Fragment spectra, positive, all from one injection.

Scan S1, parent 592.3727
57.0705 30 C4H9+
71.0859 21 C5H11+
83.0863 5 C6H11+
85.1015 16 C6H13+
89.0599 100 C4H9O2+
97.1020 9 C7H13+
117.0909 8 C6H13O2+
133.0862 54 C6H13O3+
135.0807 7 C9H11O+
177.1129 8 C8H17O4+
301.6817 7
337.9247 7
529.1243 7
580.8135 8
Result: [M+NH4]+ of C26H54O11S; a weak lead is CCCCCCCCCCCCOCCOCCOCCOCCOCCOCCOCCOS(=O)(=O)O or something close to it. Class: Organic sulfuric acids and derivatives. (p = 0.61). tR 5.3 min.
Candidates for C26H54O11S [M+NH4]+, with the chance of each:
  CCCCCCCCCCCCOCCOCCOCCOCCOCCOCCOCCOS(=O)(=O)O 0.61
  something else 0.39

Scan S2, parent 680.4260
57.0704 22 C4H9+
71.0860 19 C5H11+
79.0959 5
85.1013 19 C6H13+
89.0599 100 C4H9O2+
117.0910 11 C6H13O2+
121.8662 5
133.0861 42 C6H13O3+
177.1122 14 C8H17O4+
180.2102 6
193.9086 6
244.2536 6
349.9121 6
473.8207 7
483.3594 7
Result: [M+NH4]+ of C30H62O13S; a weak lead is CCCCCCCCCCCCOCCOCCOCCOCCOCCOCCOCCOCCOCCOS(=O)(=O)O or something close to it. Class: Organic sulfuric acids and derivatives. (p = 0.53). tR 5.3 min.
Candidates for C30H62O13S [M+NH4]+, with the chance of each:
  CCCCCCCCCCCCOCCOCCOCCOCCOCCOCCOCCOCCOCCOS(=O)(=O)O 0.53
  something else 0.47

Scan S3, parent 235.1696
54.9932 3
57.0705 20 C4H9+
67.0545 4 C5H7+
69.9202 3
72.9756 3
91.8937 5
95.0857 7 C7H11+
123.0811 5 C8H11O+
150.0515 4
167.0256 4
179.1064 24 C11H15O2+
217.1963 5
235.1696 100 C15H23O2+ (precursor)
Result: Likely formula C15H22O2 ([M+H]+, ion C15H23O2+). This scan alone may not settle the call. (p = 0.89). tR 5.3 min.
Candidates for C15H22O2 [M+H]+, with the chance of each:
  3,5-Ditert-butyl-4-hydroxybenzaldehyde, CC(C)(C)c1cc(C=O)cc(C(C)(C)C)c1O 0.43
  3,5-Di-tert-butylsalicylaldehyde, CC(C)(C)c1cc(C=O)c(O)c(C(C)(C)C)c1 0.05
  something else 0.52

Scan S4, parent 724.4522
57.0704 26 C4H9+
71.0859 21 C5H11+
73.0652 5 C4H9O+
85.0969 4
85.1018 14 C6H13+
87.0442 5 C4H7O2+
89.0599 100 C4H9O2+
117.0913 6 C6H13O2+
133.0861 38 C6H13O3+
177.1129 10 C8H17O4+
212.8821 4
362.3971 5
520.0959 5
590.1070 4
628.5533 5
Result: [M+NH4]+ of C32H66O14S; a weak lead is CCCCCCCCCCCCOCCOCCOCCOCCOCCOCCOCCOCCOCCOCCOS(=O)(=O)O or something close to it. (p = 0.60). tR 5.4 min.
Candidates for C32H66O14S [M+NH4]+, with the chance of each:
  CCCCCCCCCCCCOCCOCCOCCOCCOCCOCCOCCOCCOCCOCCOS(=O)(=O)O 0.60
  something else 0.40

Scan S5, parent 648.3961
55.0547 10 C4H7+
67.0547 12 C5H7+
83.0858 14 C6H11+
97.1013 53 C7H13+
107.0859 12 C8H11+
125.0962 62 C8H13O+
135.0804 16 C9H11O+
153.0914 18 C9H13O2+
155.8115 6
171.1021 14 C9H15O3+
189.1129 37 C9H17O4+
189.1268 7 C13H17O+
217.1441 14 C11H21O4+
227.1281 100 C12H19O4+
245.1391 10 C12H21O5+
322.9493 7
397.2220 26 C21H33O7+
415.2325 18 C21H35O8+
443.2654 26 C23H39O8+
Result: Likely formula C32H54O12 ([M+NH4]+, ion C32H58NO12+). (p = 0.89). tR 5.4 min.

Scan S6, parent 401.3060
81.0703 14 C6H9+
83.0860 8 C6H11+
95.0857 9 C7H11+
109.1014 8 C8H13+
121.1010 10 C9H13+
123.9044 6
135.1172 13 C10H15+
147.1173 8 C11H15+
157.1011 13 C12H13+
173.1323 11 C13H17+
175.1472 6
189.1633 10 C14H21+
194.8532 7
365.2870 9
401.3060 100 C26H41O3+ (precursor)
Result: Tentative composition C26H41O3+. (p = 0.85). tR 5.4 min.
Candidates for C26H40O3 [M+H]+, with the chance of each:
  COC(=O)C=CCC(C)C1CCC2C3CC=C4CC(O)CCC4(C)C3CCC12C 0.04
  CCC1(O)CCC2C(=CCC3C2CCC2(C)C(C(C)CCC(=O)OC)=CCC32)C1 0.04
  Hyrtial, CC(=O)OC1CC2C3(C)CCCC(C)(C)C3CCC2(C)C2CC=C(C=O)CC12C 0.03
  something else 0.89

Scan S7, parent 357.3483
61.0919 2
66.0375 2
67.0554 3
69.0703 3
75.0738 2
81.0704 4
83.0862 5 C6H11+
85.1022 3
93.0704 4
95.0860 6 C7H11+
97.1014 5 C7H13+
105.0337 15
107.0865 3
109.1021 4 C8H13+
121.1021 4
163.0758 20
296.2951 100 C19H38NO+
357.3495 11 C21H45N2O2+ (precursor)
Result: Likely formula C21H44N2O2 ([M+H]+, ion C21H45N2O2+). (p = 0.84). tR 5.4 min.
Candidates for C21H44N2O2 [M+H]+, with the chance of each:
  3-(hexadecanoylamino)-N,N-dimethylpropan-1-amine oxide, CCCCCCCCCCCCCCCC(=O)NCCC[N+](C)(C)[O-] 0.49
  something else 0.51

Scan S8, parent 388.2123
57.0705 4
95.0856 5 C7H11+
105.0338 25 C7H5O+
163.0758 100 C10H11O2+
255.2325 46
278.0227 4
376.3462 4
Result: Tentative composition C22H30NO5+. (p = 0.74). tR 5.5 min.

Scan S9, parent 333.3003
57.0705 32 C4H9+
71.0859 30 C5H11+
85.1014 17 C6H13+
89.0599 100
97.1015 2
107.0708 5 C4H11O3+
133.0862 16
150.9850 3
151.0968 28 C6H15O4+
235.0066 4
253.0177 4
311.0579 2
Result: [M+H]+ of C19H40O4; a weak lead is 2-[2-(2-tridecoxyethoxy)ethoxy]ethanol, CCCCCCCCCCCCCOCCOCCOCCO or something close to it. Class: Organooxygen compounds. (p = 0.64). tR 5.5 min.
Candidates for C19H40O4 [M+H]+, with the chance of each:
  2-[2-(2-tridecoxyethoxy)ethoxy]ethanol, CCCCCCCCCCCCCOCCOCCOCCO 0.64
  2-[2-[2-(11-methyldodecoxy)ethoxy]ethoxy]ethanol, CC(C)CCCCCCCCCCOCCOCCOCCO 0.04
  something else 0.32

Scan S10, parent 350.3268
57.0705 26 C4H9+
71.0859 24 C5H11+
83.0856 3
85.1014 15 C6H13+
89.0599 100
107.0706 4 C4H11O3+
133.0862 26
151.0968 66 C6H15O4+
333.3004 13 C19H41O4+
Result: [M+NH4]+ of C19H40O4; a weak lead is 2-[2-(2-tridecoxyethoxy)ethoxy]ethanol, CCCCCCCCCCCCCOCCOCCOCCO or something close to it. Class: Organooxygen compounds. (p = 0.59). tR 5.5 min.
Candidates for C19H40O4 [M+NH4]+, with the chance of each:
  2-[2-(2-tridecoxyethoxy)ethoxy]ethanol, CCCCCCCCCCCCCOCCOCCOCCO 0.59
  2-[2-[2-(11-methyldodecoxy)ethoxy]ethoxy]ethanol, CC(C)CCCCCCCCCCOCCOCCOCCO 0.07
  something else 0.34

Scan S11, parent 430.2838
57.0705 22 C4H9+
69.0704 3
71.0859 22 C5H11+
85.1015 14 C6H13+
89.0599 100 C4H9O2+
97.1012 2
107.0706 4 C4H11O3+
133.0860 28 C6H13O3+
151.0968 85 C6H15O4+
271.2640 3
333.3008 57 C19H41O4+
Result: Likely 2-[2-(2-tridecoxyethoxy)ethoxy]ethyl hydrogen sulfate, CCCCCCCCCCCCCOCCOCCOCCOS(=O)(=O)O or a close isomer (C19H40O7S, [M+NH4]+). (p = 0.71). tR 5.5 min.
Candidates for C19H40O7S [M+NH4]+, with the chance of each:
  2-[2-(2-tridecoxyethoxy)ethoxy]ethyl hydrogen sulfate, CCCCCCCCCCCCCOCCOCCOCCOS(=O)(=O)O 0.71
  something else 0.29

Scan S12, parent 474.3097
57.0705 21 C4H9+
69.0703 3
71.0859 24 C5H11+
73.0652 3
83.0858 3
85.1014 16 C6H13+
89.0599 100 C4H9O2+
97.1015 3
107.0703 6 C4H11O3+
111.1170 2
133.0861 41 C6H13O3+
151.0966 5 C6H15O4+
177.1126 9 C8H17O4+
195.1230 40 C8H19O5+
271.2644 3
377.3268 65 C21H45O5+
Result: [M+NH4]+ of C21H44O8S; a weak lead is CCCCCCCCCCCCCOCCOCCOCCOCCOS(=O)(=O)O or something close to it. (p = 0.62). tR 5.5 min.
Candidates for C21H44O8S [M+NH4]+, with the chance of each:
  CCCCCCCCCCCCCOCCOCCOCCOCCOS(=O)(=O)O 0.62
  something else 0.38

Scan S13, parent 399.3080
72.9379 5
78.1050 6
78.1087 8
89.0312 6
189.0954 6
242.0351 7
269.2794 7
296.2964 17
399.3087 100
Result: The ion is C21H44NaO5+. Another ion of the same compound would help confirm this. tR 5.6 min.

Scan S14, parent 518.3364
57.0704 23 C4H9+
69.0703 2
71.0859 22 C5H11+
73.0652 3
83.0858 3
85.1014 14 C6H13+
89.0599 100 C4H9O2+
97.1012 4 C7H13+
133.0861 45 C6H13O3+
151.0969 4 C6H15O4+
177.1123 10 C8H17O4+
239.1493 19 C10H23O6+
271.2638 4 C17H35O2+
421.3531 44 C23H49O6+
Result: [M+NH4]+ of C23H48O9S; a weak lead is CCCCCCCCCCCCCOCCOCCOCCOCCOCCOS(=O)(=O)O or something close to it. Class: Organic sulfuric acids and derivatives. (p = 0.69). tR 5.6 min.
Candidates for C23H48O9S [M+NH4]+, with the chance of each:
  CCCCCCCCCCCCCOCCOCCOCCOCCOCCOS(=O)(=O)O 0.69
  something else 0.31

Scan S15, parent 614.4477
57.0706 6 C4H9+
89.0600 19 C4H9O2+
133.0862 12 C6H13O3+
227.2010 100 C14H27O2+
345.1133 4
532.9459 5
Result: Likely CCCCCCCCCCCC(=O)OCCOCCOCCOCCOCCOCCOCCOCCOCCO or a close isomer (C30H60O11, [M+NH4]+). (p = 0.72). tR 5.6 min.
Candidates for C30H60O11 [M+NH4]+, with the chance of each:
  CCCCCCCCCCCC(=O)OCCOCCOCCOCCOCCOCCOCCOCCOCCO 0.72
  something else 0.28

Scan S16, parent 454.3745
57.0704 24 C4H9+
71.0859 21 C5H11+
78.1072 14
85.1012 17 C6H13+
89.0599 100 C4H9O2+
133.0863 36 C6H13O3+
177.1117 11 C8H17O4+
188.9346 7
283.1755 13 C12H27O7+
437.3505 12
Result: [M+NH4]+ of C23H48O7; a weak lead is CCCCCCCCCCCOCCOCCOCCOCCOCCOCCO or something close to it. Class: Organooxygen compounds. (p = 0.67). tR 5.6 min.
Candidates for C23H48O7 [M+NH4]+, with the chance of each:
  CCCCCCCCCCCOCCOCCOCCOCCOCCOCCO 0.67
  something else 0.33

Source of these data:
Organism or sample type: Homo sapiens
MS platform: Q Exactive
Material: skin swab
Project: Pharm vs Control Skin study
Repository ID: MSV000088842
